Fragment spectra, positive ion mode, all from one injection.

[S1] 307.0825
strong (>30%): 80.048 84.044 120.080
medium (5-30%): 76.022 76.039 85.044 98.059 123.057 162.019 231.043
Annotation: By mass alone: 120.080 C8H10N+, 84.044 C4H6NO+, 76.039 C2H6NO2+. Elutes at 55 s.

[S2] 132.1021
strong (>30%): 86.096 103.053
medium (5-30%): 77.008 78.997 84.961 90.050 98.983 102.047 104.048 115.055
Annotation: The ion is C6H14NO2+. This scan alone may not settle the call. Elutes at 65 s.

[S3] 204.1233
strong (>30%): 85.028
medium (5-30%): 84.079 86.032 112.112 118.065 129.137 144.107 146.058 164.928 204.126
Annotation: The ion is C9H18NO4+. This scan alone may not settle the call. Elutes at 30 s.
Assigned peaks: 85.028: C4H5O2+ | 112.112: C7H14N+ (C2H4O4 lost) | 118.065: C8H8N+ (CH10O4 lost)

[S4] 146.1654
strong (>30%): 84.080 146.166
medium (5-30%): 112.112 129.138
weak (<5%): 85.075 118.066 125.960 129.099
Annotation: The ion is C7H20N3+. Some main peaks are unassigned, so the spectrum may be mixed. Elutes at 14 s.

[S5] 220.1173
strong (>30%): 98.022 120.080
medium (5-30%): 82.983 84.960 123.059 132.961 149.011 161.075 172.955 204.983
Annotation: Best ion formula, uncertain: C9H18NO5+. This scan alone may not settle the call. Some main peaks are unassigned, so the spectrum may be mixed. Elutes at 106 s.

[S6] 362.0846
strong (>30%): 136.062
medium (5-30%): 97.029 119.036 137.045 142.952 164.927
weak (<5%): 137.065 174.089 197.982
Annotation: Ion C11H17N5O7P+, likely [M+H]+ of C11H16N5O7P; structure open. Elutes at 41 s.
Chance of each structure for C11H16N5O7P [M+H]+: COP(=O)(O)OCC1OC(n2cnc3c(N)ncnc32)C(O)C1O, p=0.30 | something else, p=0.70
Assigned peaks: 97.029: C5H5O2+ | 136.062: C5H6N5+ | 142.952: C4O4P+

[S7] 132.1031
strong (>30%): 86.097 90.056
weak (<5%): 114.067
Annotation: Losses from the precursor: C3H6 to 90.056, CH2O2 to 86.097. By mass alone: 86.097 C5H12N+. Elutes at 25 s.

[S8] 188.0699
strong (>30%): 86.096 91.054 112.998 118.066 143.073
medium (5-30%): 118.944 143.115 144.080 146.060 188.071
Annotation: The ion is C11H10NO2+. Elutes at 66 s.

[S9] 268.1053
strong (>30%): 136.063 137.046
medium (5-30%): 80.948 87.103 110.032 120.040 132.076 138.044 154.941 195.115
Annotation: Ion C10H14N5O4+, likely [M+H]+ of C10H13N5O4; structure open. This scan alone may not settle the call. Elutes at 41 s.
Chance of each structure for C10H13N5O4 [M+H]+: Adenosine, Nc1ncnc2c1ncn2C1OC(CO)C(O)C1O, p=0.14 | 2-(hydroxymethyl)-5-(2-imino-1H-purin-9-yl)oxolane-3,4-diol, N=c1nc2c(c[nH]1)ncn2C1OC(CO)C(O)C1O, p=0.03 | something else, p=0.83
Assigned peaks: 132.076: C4H10N3O2+ | 136.063: C7H8N2O+• | 137.046: C5H5N4O+

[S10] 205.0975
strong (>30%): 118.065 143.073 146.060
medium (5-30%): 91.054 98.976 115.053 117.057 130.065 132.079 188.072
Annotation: [M+H]+ of C11H12N2O2; best candidate, uncertain: Tryptophan, NC(Cc1c[nH]c2ccccc12)C(=O)O. Likely class: Indoles and derivatives. Elutes at 116 s.
Chance of each structure for C11H12N2O2 [M+H]+: Tryptophan, NC(Cc1c[nH]c2ccccc12)C(=O)O, p=0.68 | something else, p=0.32
Assigned peaks: 91.054: C7H7+ | 117.057: C8H7N+• | 118.065: C8H8N+ (C3H5NO2 lost) | 130.065: C9H8N+ (C2H5NO2 lost) | 143.073: C10H9N+• | 146.060: C9H8NO+ (C2H5NO lost)

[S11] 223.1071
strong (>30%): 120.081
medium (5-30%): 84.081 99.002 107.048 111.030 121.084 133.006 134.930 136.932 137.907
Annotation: Ion C11H15N2O3+, likely [M+H]+ of C11H14N2O3; structure open. Some main peaks are unassigned, so the spectrum may be mixed. Elutes at 105 s.

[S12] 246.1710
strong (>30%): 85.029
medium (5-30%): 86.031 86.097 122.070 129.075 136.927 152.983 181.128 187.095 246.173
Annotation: Best ion formula, uncertain: C12H24NO4+. Elutes at 109 s.

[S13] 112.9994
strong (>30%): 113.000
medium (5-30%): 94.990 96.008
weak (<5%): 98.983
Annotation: Best ion formula, uncertain: CH6O4P+. This scan alone may not settle the call. Elutes at 47 s.

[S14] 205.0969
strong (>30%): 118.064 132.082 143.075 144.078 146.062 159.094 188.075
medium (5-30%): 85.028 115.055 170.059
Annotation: The ion is C11H13N2O2+. This scan alone may not settle the call. Some main peaks are unassigned, so the spectrum may be mixed. Elutes at 50 s.

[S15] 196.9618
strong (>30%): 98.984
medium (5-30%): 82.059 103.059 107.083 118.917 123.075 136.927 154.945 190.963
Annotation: Likely inorganic or metal-containing ion. Elutes at 48 s.

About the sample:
Species: Mus musculus
Acquired on: maXis
Title: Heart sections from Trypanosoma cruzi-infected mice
